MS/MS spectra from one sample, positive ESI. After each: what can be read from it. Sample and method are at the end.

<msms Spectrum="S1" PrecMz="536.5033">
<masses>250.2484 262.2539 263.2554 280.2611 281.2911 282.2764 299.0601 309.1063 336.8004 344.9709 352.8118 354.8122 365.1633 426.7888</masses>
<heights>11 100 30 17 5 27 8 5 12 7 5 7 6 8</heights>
<ion>"" "C18H32N+" "" "" "" "" "" "" "" "" "" "" "" ""</ion>
</msms>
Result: Likely formula C34H65NO3 ([M+H]+, ion C34H66NO3+). Retention 573 s.

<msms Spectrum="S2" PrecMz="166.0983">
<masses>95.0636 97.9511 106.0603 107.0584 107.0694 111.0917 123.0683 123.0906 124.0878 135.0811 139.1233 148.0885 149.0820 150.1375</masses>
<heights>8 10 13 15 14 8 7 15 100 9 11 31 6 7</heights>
<ion>"" "" "" "" "" "C6H11N2+ (loss of C2HNO)" "" "" "C6H10N3+ (loss of C2H2O)" "" "" "" "" ""</ion>
</msms>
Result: Best ion formula, uncertain: C8H12N3O+. Retention 733 s.
Structure candidates for C8H11N3O [M+H]+, most likely first: N-(4,6-dimethylpyrimidin-2-yl)acetamide, CC(=O)Nc1nc(C)cc(C)n1 (19%); none of these (81%)

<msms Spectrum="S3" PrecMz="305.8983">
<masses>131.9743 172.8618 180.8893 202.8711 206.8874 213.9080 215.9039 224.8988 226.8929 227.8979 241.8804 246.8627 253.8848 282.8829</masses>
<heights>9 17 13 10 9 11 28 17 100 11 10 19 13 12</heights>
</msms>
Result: Reads as inorganic or metal-containing ion. Retention 760 s.

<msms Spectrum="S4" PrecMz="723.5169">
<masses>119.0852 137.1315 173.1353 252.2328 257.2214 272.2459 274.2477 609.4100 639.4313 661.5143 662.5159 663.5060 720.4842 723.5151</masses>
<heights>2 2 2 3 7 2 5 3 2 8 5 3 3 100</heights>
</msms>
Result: Fragments with one fitting formula: 119.0852 C9H11+. Formula: undetermined. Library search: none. Retention 513 s.

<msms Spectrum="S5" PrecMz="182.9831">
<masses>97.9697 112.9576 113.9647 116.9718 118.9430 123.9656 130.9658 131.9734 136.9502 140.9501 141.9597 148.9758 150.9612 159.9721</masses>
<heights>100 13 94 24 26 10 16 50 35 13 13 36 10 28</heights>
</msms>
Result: Reads as inorganic or metal-containing ion. Retention 763 s.

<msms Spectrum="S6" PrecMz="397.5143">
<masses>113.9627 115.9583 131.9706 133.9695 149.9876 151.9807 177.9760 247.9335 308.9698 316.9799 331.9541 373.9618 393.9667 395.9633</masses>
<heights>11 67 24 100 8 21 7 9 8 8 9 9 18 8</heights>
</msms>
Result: Reads as inorganic or metal-containing ion. Retention 775 s.

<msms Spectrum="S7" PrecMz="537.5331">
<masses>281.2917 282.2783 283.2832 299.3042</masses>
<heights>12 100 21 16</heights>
<ion>"" "C18H36NO+" "" ""</ion>
</msms>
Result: Tentatively N-[2-(hexadecanoylamino)ethyl]hexadecanamide, CCCCCCCCCCCCCCCC(=O)NCCNC(=O)CCCCCCCCCCCCCCC or a related isomer (C34H68N2O2, [M+H]+). A better scan would help confirm this. Retention 626 s.
Structure candidates for C34H68N2O2 [M+H]+, most likely first: N-[2-(hexadecanoylamino)ethyl]hexadecanamide, CCCCCCCCCCCCCCCC(=O)NCCNC(=O)CCCCCCCCCCCCCCC (57%); none of these (43%)

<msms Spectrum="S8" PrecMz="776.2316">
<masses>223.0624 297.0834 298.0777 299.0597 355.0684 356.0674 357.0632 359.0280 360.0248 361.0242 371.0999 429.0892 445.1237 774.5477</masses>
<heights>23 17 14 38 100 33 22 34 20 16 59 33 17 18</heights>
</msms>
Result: Reads as siloxane background ion. A better scan would help confirm this. Retention 542 s.

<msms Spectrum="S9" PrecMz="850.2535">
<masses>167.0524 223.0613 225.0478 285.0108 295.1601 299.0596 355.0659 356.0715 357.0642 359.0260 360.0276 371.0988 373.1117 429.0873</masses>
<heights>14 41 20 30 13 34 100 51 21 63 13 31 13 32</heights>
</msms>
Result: Reads as siloxane background ion. Retention 566 s.

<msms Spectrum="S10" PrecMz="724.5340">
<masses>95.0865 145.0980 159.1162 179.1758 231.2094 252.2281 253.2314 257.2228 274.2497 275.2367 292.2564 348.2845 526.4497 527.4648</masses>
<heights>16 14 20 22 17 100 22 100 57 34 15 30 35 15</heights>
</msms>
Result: Best ion formula, uncertain: C41H74NO9+. A better scan would help confirm this. Retention 505 s.

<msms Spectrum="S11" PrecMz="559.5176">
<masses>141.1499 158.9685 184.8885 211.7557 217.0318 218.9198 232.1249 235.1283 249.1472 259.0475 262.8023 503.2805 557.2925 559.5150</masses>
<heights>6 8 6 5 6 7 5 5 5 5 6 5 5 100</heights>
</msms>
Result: Best ion formula, uncertain: C34H68N2NaO2+. Another ion of the same compound would help confirm this. Retention 618 s.

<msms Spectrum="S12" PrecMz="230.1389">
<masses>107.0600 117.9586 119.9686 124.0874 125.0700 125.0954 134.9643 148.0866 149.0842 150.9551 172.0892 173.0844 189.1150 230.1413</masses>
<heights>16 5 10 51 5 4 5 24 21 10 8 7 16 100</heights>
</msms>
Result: Fragments with one fitting formula: 148.0866 C8H10N3+, 107.0600 C6H7N2+. Formula: undetermined. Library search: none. Retention 742 s.

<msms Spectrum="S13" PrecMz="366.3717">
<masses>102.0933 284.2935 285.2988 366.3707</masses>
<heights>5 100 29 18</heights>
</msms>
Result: Best ion formula, uncertain: C24H48NO+. A better scan would help confirm this. Retention 527 s.

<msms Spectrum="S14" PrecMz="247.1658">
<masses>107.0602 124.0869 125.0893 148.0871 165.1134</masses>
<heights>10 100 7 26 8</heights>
<ion>"C6H7N2+" "C6H10N3+" "" "C8H10N3+ (loss of C4H9N3)" "C8H13N4+ (loss of C4H6N2)"</ion>
</msms>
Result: Best ion formula, uncertain: C12H19N6+. Retention 736 s.

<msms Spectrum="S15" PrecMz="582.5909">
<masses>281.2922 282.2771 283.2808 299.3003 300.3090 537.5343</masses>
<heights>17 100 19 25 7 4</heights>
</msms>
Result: Best ion formula, uncertain: C36H76N3O2+. A better scan would help confirm this. Retention 627 s.

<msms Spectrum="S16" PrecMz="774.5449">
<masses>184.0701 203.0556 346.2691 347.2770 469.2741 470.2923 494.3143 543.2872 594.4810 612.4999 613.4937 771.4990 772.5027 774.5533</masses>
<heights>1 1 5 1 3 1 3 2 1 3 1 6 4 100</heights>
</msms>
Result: Losses from the precursor: C6H12O6 to 594.4810. Formula: undetermined. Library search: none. Retention 529 s.

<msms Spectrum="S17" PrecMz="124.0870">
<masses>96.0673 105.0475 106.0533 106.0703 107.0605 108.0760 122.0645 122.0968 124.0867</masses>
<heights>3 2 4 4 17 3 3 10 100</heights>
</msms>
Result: Likely formula C6H9N3 ([M+H]+, ion C6H10N3+). Retention 733 s.

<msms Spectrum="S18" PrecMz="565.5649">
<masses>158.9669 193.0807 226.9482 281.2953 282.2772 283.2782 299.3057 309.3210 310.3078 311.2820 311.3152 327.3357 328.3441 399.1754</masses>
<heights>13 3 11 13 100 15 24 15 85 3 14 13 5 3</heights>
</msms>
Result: Best ion formula, uncertain: C36H73N2O2+. A better scan would help confirm this. Retention 690 s.

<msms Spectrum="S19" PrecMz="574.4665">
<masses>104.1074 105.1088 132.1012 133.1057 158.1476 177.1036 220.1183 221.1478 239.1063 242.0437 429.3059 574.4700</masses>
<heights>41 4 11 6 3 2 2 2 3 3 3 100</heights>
<ion>"C5H14NO+" "" "C6H14NO2+" "" "" "" "C9H18NO5+" "" "" "" "" "precursor"</ion>
</msms>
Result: Likely formula C32H63NO7 ([M+H]+, ion C32H64NO7+). Retention 488 s.
Structure candidates for C32H63NO7 [M+H]+, most likely first: CCCCCCCCCCCCCCCCCCCCCC(=O)OCC(O)COC(OCC[N+](C)(C)C)C(=O)[O-] (53%); none of these (47%)

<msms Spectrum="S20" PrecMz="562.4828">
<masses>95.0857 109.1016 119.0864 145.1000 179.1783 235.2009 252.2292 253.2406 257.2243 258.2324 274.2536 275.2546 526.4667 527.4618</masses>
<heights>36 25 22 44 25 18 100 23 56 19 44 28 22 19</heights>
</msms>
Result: Best ion formula, uncertain: C35H64NO4+. Retention 535 s.

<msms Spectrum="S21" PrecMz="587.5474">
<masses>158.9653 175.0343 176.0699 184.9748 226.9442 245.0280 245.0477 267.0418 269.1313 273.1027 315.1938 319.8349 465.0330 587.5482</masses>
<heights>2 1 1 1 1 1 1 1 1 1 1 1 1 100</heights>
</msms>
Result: Best ion formula, uncertain: C36H72N2NaO2+. Another ion of the same compound would help confirm this. Retention 688 s.

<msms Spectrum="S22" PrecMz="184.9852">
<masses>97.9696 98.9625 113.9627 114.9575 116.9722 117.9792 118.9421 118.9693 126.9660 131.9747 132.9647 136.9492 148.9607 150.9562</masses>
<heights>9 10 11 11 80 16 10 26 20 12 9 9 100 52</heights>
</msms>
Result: Reads as inorganic or metal-containing ion. Retention 746 s.

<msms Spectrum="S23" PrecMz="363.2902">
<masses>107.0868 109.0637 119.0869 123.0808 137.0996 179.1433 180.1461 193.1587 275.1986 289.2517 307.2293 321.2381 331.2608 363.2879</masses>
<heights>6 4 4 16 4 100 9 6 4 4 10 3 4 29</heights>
<ion>"" "" "" "C8H11O+" "" "C12H19O+" "" "C13H21O+" "" "" "" "" "" "precursor"</ion>
</msms>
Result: Tentatively methyl 11-(3,4-dimethyl-5-pentylfuran-2-yl)undec-10-enoate, CCCCCc1oc(C=CCCCCCCCCC(=O)OC)c(C)c1C or a related isomer (C23H38O3, [M+H]+). A better scan would help confirm this. Retention 496 s.
Structure candidates for C23H38O3 [M+H]+, most likely first: methyl 11-(3,4-dimethyl-5-pentylfuran-2-yl)undec-10-enoate, CCCCCc1oc(C=CCCCCCCCCC(=O)OC)c(C)c1C (52%); none of these (48%)

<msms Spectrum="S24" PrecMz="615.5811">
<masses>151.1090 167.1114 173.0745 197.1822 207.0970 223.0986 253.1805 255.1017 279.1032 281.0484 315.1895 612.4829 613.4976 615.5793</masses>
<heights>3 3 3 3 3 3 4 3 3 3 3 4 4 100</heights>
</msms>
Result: The ion is C38H76N2NaO2+. Another ion of the same compound would help confirm this. Retention 574 s.

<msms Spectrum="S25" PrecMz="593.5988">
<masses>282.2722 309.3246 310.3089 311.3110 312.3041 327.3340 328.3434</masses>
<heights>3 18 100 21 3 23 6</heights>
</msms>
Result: Best ion formula, uncertain: C38H77N2O2+. A better scan would help confirm this. Retention 576 s.

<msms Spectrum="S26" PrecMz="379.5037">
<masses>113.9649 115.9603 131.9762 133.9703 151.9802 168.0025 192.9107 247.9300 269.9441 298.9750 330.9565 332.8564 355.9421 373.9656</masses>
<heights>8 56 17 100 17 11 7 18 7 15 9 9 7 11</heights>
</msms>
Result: Reads as inorganic or metal-containing ion. Retention 759 s.

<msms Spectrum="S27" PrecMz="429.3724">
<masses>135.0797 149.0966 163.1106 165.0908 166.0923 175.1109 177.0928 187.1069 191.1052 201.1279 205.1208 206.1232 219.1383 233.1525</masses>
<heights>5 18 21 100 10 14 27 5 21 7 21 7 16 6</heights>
<ion>"C9H11O+" "C10H13O+" "" "C10H13O2+" "" "C12H15O+" "" "" "" "C14H17O+" "" "" "C14H19O2+" ""</ion>
</msms>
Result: The ion is C29H49O2+. A better scan would help confirm this. Retention 545 s.
Structure candidates for C29H48O2 [M+H]+, most likely first: Cc1c(C)c2c(c(C)c1O)C=CC(C)(CCCC(C)CCCC(C)CCCC(C)C)O2 (24%); C=C(C)C(CCC(C)CCCC(C)C)CCC1(C)CCc2c(C)c(O)c(C)c(C)c2O1 (4%); none of these (72%)

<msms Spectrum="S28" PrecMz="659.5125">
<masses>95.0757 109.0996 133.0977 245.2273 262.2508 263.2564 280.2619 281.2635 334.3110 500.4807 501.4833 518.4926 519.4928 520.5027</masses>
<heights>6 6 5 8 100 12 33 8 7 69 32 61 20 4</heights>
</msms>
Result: The ion is C36H72N2O6P+. A better scan would help confirm this. Retention 523 s.

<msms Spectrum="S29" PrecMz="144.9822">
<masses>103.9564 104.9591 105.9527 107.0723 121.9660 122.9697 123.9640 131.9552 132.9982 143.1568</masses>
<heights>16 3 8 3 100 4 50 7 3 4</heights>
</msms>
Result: Reads as inorganic or metal-containing ion. Retention 732 s.

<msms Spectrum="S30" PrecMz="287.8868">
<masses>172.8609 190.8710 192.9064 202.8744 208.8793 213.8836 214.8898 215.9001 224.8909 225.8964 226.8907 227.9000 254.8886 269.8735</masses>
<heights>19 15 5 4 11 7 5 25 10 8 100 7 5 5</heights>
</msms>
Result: Reads as inorganic or metal-containing ion. Retention 763 s.

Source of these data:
Study organism: Coral
Instrument: Q Exactive
Material: whole coral
Study: Coral Organelles
